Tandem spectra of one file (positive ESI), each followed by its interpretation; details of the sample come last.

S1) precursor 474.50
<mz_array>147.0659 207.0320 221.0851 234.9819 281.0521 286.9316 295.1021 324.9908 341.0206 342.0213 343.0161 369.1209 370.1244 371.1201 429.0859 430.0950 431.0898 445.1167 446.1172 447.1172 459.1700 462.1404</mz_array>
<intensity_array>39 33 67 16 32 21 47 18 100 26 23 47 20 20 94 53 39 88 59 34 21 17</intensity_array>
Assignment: Likely siloxane background ion. A better scan would help confirm this. RT = 187 s

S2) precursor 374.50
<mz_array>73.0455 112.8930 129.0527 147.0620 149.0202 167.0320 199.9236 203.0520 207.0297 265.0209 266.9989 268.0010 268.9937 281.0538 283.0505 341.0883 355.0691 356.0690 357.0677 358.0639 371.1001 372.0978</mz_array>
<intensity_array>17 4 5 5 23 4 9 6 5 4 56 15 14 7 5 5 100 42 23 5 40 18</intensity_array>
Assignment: Likely siloxane background ion. RT = 285 s

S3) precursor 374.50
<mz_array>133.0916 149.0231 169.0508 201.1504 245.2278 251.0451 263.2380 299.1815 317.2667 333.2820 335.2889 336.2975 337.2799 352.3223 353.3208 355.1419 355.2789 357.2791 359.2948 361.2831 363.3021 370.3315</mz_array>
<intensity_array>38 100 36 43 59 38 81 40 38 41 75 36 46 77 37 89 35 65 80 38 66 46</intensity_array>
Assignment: Likely siloxane background ion. A better scan would help confirm this. RT = 1256 s

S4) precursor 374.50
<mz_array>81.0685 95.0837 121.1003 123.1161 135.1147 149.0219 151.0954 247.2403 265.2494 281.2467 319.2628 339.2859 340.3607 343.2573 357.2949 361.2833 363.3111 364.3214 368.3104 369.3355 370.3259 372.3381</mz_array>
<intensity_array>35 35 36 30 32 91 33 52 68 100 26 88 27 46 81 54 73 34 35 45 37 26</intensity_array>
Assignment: Likely siloxane background ion. A better scan would help confirm this. RT = 1341 s

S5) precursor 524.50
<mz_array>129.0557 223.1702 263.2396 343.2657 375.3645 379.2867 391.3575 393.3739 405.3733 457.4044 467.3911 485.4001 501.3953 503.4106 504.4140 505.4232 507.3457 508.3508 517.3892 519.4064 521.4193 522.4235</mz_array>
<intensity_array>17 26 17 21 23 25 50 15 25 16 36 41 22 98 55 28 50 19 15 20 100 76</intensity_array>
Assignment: Likely siloxane background ion. A better scan would help confirm this. RT = 1349 s

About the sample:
Organism or sample type: Homo sapiens
Mass spectrometer: TripleTOF 5600+
This injection: method: SWATH positive mode; material: serum; clinical group: NASH without carcinoma
Title: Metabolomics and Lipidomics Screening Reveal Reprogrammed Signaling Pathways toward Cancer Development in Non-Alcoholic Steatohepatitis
